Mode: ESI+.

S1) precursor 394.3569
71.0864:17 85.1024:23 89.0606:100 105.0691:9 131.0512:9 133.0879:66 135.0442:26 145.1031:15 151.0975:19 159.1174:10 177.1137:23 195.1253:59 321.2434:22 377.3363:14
[M+NH4]+ of C21H44O5; a weak lead is 2-[2-[2-(2-tridecoxyethoxy)ethoxy]ethoxy]ethanol, CCCCCCCCCCCCCOCCOCCOCCOCCO or something close to it. Elutes at 473 s.

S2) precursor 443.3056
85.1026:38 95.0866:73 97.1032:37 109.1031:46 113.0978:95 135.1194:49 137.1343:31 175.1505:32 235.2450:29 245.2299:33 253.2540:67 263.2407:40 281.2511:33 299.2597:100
Losses from the precursor: C6H10O5 to 281.2511, C6H12O6 to 263.2407. Fragments with one fitting formula: 95.0866 C7H11+, 85.1026 C6H13+. No formula scored well. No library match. Elutes at 474 s.

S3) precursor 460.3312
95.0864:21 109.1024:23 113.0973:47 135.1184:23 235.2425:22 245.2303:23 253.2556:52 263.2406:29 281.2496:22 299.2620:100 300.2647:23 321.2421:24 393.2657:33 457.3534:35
Fragments with one fitting formula: 135.1184 C10H15+, 113.0973 C7H13O+, 109.1024 C8H13+, 95.0864 C7H11+. No formula scored well. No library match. Elutes at 474 s.

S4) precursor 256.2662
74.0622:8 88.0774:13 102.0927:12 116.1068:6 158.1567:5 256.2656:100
Best ion formula, uncertain: C16H34NO+. Elutes at 475 s.

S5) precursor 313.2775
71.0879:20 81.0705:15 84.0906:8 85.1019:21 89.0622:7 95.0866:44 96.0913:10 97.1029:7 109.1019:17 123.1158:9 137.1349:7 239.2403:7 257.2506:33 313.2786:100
Fragments with one fitting formula: 109.1019 C8H13+, 95.0866 C7H11+, 85.1019 C6H13+, 81.0705 C6H9+. No formula scored well. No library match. Elutes at 477 s.

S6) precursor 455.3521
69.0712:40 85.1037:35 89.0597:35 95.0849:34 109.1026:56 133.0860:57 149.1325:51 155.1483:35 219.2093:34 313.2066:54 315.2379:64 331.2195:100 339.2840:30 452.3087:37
Ion C30H47O3+, likely [M+H]+ of C30H46O3; structure open. Much of the strong signal is not assigned to this ion. Elutes at 483 s.

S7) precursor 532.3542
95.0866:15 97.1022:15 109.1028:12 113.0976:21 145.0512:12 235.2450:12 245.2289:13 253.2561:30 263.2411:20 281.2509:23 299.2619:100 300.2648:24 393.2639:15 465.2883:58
Fragments with one fitting formula: 113.0976 C7H13O+, 109.1028 C8H13+, 97.1022 C7H13+, 95.0866 C7H11+. No formula scored well. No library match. Elutes at 484 s.

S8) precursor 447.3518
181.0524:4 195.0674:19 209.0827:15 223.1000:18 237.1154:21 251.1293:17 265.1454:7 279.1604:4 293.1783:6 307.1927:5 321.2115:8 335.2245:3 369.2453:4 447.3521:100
Tentative formulas, best first: C25H51O4S+ 0.32. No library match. Elutes at 484 s.

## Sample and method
Source given for the study: food metagenome
Instrument: maXis
Preparation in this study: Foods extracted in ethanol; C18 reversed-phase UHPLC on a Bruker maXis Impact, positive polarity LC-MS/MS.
Sample metadata: dose: 1x dilution; material: food; method: C18 RP-UHPLC, positive mode, maXis Impact; extract: ethanol
Title: FOOD Project - Plate 1
